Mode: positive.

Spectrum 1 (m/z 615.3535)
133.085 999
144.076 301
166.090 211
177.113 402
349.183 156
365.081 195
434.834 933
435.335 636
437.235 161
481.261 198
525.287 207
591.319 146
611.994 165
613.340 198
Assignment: Not annotated. tR 375 s.

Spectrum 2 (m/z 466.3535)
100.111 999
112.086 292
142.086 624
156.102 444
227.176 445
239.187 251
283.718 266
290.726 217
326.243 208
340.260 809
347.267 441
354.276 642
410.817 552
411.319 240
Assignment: Low-mass fragments fit 100.111 C6H14N+. Tentative formulas, best first: C27H48NO5+ 0.17. tR 414 s.

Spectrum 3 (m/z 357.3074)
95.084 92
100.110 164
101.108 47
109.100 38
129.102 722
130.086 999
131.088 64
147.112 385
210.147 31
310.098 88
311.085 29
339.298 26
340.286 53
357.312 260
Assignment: Tentatively Lys-C14:0, CCCCCCCCCCCCCC(=O)NC(CCCCN)C(=O)O or a related isomer (C20H40N2O3, [M+H]+). tR 531 s.
Chance of each structure for C20H40N2O3 [M+H]+: 18% Lys-C14:0, CCCCCCCCCCCCCC(=O)NC(CCCCN)C(=O)O; 82% none of these

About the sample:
Sample origin: Photorhabdus or Xenorhabdus
MS platform: impact
Study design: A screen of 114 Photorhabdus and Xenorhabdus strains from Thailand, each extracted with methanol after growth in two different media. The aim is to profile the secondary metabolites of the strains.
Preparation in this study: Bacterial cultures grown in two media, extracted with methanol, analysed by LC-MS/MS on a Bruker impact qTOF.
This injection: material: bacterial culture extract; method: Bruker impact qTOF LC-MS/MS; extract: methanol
Study: PhotoXeno Thai screen
